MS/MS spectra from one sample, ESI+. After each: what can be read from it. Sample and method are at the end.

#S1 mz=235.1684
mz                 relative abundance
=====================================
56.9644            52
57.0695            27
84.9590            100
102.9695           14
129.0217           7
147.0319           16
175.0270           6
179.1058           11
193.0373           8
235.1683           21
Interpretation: Ion formula C15H23O2+; adduct and structure open. This scan alone may not settle the call. Some main peaks are unassigned, so the spectrum may be mixed. Eluted at 6.4 min.

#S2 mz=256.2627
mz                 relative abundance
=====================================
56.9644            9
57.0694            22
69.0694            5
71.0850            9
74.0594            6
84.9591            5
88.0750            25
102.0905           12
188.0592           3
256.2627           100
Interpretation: Likely Palmitamide, CCCCCCCCCCCCCCCC(N)=O or a close isomer (C16H33NO, [M+H]+). Likely class: Fatty Acyls. Eluted at 6.4 min.
Annotated peaks: 256.2627 C16H34NO+ (precursor); 102.0905 C5H12NO+ (C11H22 lost); 88.0750 C4H10NO+ (C12H24 lost); 74.0594 C3H8NO+ (C13H26 lost); 71.0850 C5H11+ (C11H23NO lost); 69.0694 C5H9+ (C11H25NO lost); 57.0694 C4H9+ (C12H25NO lost)
Ranked candidates for C16H33NO [M+H]+: Palmitamide, CCCCCCCCCCCCCCCC(N)=O 85%; none of these 15%

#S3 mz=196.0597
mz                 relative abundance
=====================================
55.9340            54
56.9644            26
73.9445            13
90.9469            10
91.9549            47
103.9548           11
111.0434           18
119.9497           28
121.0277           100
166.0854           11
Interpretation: Ion formula C9H10NO4+; adduct and structure open. Some main peaks are unassigned, so the spectrum may be mixed. Eluted at 6.3 min.

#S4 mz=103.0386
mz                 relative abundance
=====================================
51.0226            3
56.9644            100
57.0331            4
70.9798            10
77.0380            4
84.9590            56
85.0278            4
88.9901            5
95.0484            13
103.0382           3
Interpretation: Tentative composition C4H7O3+. The call may need more than this one scan. Some main peaks are unassigned, so the spectrum may be mixed. Eluted at 6.3 min.

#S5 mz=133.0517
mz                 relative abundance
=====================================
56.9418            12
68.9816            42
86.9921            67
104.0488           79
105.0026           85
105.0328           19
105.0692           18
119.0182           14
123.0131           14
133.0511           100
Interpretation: Low-mass fragments fit 104.0488 C7H6N+. Eluted at 6.4 min.

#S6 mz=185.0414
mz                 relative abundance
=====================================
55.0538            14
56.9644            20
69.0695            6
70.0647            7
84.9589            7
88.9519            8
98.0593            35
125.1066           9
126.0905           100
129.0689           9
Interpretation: Tentative composition C6H10NaO5+. The call may need more than this one scan. Some main peaks are unassigned, so the spectrum may be mixed. Eluted at 6.4 min.

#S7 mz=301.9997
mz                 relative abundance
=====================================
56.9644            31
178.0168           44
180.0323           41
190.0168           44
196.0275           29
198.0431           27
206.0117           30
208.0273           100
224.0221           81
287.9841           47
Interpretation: Reads as calcium adduct ion (CaC9H12NO6S+). Eluted at 6.4 min.

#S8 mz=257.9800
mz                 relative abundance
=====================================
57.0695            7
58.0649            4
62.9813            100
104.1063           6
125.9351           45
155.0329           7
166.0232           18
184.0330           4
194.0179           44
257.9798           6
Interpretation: Low-mass fragments fit 166.0232 C6H4N3O3+, 57.0695 C4H9+. Eluted at 6.4 min.

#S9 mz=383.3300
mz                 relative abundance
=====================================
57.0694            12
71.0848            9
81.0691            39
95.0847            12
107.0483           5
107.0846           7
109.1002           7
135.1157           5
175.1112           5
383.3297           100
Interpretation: [M+H]+ of C27H42O; a weak lead is 3,5-cholestadien-7-one, CC(C)CCCC(C)C1CCC2C3C(=O)C=C4C=CCCC4(C)C3CCC12C or something close to it. Likely class: Steroids and steroid derivatives. Eluted at 6.3 min.
Annotated peaks: 383.3297 C27H43O+ (precursor); 175.1112 C12H15O+; 135.1157 C10H15+; 109.1002 C8H13+; 107.0846 C8H11+; 107.0483 C7H7O+; 95.0847 C7H11+; 81.0691 C6H9+; 71.0848 C5H11+; 57.0694 C4H9+
Ranked candidates for C27H42O [M+H]+: 3,5-cholestadien-7-one, CC(C)CCCC(C)C1CCC2C3C(=O)C=C4C=CCCC4(C)C3CCC12C 41%; CC(C)CCCC(C)C1CCC2C3=CC=C4CC(=O)CCC4(C)C3CCC21C 20%; CC(C)CCCC(C)C1CCC2C3=CC(=O)C4CC=CCC4(C)C3CCC21C 6%; none of these 33%

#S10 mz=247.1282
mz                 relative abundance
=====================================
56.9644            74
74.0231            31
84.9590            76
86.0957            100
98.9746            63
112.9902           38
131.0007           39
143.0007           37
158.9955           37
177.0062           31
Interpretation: Likely formula C10H18N2O5 ([M+H]+, ion C10H19N2O5+). Some main peaks are unassigned, so the spectrum may be mixed. Eluted at 6.3 min.

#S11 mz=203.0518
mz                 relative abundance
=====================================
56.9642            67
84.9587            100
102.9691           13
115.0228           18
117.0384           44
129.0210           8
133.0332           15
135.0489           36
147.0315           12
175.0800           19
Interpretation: Reads as calcium adduct ion (CaC6H15N2OS+). Eluted at 6.4 min.

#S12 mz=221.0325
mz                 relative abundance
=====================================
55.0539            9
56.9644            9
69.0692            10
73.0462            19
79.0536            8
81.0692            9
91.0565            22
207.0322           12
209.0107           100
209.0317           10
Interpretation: Reads as calcium adduct ion (CaC6H13O6+). This scan alone may not settle the call. Eluted at 6.4 min.

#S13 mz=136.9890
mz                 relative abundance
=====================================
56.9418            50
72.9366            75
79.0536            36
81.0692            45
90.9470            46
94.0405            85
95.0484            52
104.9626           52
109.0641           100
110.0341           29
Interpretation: Reads as iron adduct ion (FeC2H9O3+). This scan alone may not settle the call. Eluted at 6.4 min.

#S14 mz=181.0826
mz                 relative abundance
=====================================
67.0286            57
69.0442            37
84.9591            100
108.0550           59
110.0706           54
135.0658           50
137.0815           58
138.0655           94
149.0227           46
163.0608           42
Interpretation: Tentative composition C8H14NaO3+. The call may need more than this one scan. Eluted at 6.4 min.

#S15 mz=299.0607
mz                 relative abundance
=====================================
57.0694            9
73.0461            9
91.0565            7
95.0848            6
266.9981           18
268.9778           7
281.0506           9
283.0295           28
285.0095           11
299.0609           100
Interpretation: Low-mass fragments fit 95.0848 C7H11+, 57.0694 C4H9+. Eluted at 6.4 min.

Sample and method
Source: Homo sapiens
Acquired on: Orbitrap Fusion Lumos
Material: plasma (NIST RM 8231 suite)
Method: C18 HSS T3, positive mode
Group: suite 2 material C
Extract: cold ethanol protein precipitation
Dataset: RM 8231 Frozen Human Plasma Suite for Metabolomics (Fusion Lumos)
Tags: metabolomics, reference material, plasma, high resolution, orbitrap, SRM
